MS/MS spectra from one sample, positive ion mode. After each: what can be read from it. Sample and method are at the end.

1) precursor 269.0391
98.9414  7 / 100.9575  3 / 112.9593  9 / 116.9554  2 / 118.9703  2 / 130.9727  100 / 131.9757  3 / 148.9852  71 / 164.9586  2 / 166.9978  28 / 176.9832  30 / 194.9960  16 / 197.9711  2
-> Reads as inorganic or metal-containing ion. Estimated probability 0.80. Observed at 9.6 min.

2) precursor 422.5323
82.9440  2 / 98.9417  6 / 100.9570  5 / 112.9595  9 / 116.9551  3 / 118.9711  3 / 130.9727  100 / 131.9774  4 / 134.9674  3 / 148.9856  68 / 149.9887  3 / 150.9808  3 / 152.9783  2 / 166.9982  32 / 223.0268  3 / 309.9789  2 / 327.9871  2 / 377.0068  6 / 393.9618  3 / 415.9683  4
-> Reads as inorganic or metal-containing ion. Estimated probability 0.80. Observed at 9.7 min.

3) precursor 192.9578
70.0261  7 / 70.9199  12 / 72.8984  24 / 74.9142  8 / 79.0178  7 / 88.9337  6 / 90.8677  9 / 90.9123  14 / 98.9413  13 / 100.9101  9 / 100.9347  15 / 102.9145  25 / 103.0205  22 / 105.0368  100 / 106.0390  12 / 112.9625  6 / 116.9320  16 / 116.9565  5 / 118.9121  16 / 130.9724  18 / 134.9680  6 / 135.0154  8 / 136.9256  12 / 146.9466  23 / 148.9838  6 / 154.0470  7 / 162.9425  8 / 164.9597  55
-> Reads as inorganic or metal-containing ion. Estimated probability 0.80. Observed at 9.8 min.

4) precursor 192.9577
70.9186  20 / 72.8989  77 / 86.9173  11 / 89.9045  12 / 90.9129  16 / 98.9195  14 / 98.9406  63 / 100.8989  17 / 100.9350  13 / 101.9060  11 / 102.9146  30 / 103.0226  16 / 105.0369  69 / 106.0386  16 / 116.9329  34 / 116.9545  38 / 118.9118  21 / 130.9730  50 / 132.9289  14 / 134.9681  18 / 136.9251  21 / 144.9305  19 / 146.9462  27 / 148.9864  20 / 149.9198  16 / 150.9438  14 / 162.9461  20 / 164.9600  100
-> Reads as inorganic or metal-containing ion. Estimated probability 0.80. Observed at 9.7 min.

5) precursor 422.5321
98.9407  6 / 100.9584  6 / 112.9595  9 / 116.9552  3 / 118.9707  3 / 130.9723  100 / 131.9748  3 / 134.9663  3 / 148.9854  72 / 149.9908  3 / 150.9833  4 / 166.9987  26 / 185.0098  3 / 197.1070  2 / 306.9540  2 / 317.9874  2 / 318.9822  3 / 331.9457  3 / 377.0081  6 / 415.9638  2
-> Reads as inorganic or metal-containing ion. Estimated probability 0.80. Observed at 9.6 min.

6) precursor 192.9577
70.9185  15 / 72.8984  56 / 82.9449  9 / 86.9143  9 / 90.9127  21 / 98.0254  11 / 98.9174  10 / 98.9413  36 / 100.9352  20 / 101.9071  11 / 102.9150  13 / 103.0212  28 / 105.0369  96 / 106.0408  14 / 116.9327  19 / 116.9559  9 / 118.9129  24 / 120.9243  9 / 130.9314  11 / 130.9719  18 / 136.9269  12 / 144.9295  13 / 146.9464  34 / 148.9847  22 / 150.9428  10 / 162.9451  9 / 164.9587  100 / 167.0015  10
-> Reads as inorganic or metal-containing ion. Estimated probability 0.80. Observed at 9.7 min.

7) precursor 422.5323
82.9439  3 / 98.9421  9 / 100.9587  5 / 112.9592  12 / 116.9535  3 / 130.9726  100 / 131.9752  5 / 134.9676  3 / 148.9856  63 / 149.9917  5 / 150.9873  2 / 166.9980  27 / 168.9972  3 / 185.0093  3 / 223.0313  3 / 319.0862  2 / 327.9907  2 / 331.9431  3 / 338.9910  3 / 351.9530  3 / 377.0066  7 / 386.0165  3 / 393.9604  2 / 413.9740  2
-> Reads as inorganic or metal-containing ion. Estimated probability 0.80. Observed at 9.7 min.

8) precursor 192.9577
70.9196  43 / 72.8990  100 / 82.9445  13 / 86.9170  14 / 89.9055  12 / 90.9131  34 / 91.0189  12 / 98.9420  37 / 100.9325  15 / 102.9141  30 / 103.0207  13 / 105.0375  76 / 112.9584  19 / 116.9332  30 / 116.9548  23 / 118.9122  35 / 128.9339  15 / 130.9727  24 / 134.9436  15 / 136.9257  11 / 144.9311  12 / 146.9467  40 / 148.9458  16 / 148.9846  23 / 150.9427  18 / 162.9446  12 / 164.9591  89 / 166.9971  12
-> Reads as inorganic or metal-containing ion. Estimated probability 0.80. Observed at 9.6 min.

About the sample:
Species: Staphylococcus sp.
Mass spectrometer: impact HD
Preparation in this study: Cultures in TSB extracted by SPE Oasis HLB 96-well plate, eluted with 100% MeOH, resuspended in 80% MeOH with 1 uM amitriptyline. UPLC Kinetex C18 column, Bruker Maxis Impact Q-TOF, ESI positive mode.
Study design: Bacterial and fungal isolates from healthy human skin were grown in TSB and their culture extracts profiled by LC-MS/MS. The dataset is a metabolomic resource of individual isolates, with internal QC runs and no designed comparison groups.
Medium: TSB
Material: culture extract of skin isolate
Setting: human skin isolate
Extract: SPE HLB, 100% MeOH elution
Dataset: Human Skin Microbiome Isolates
MassIVE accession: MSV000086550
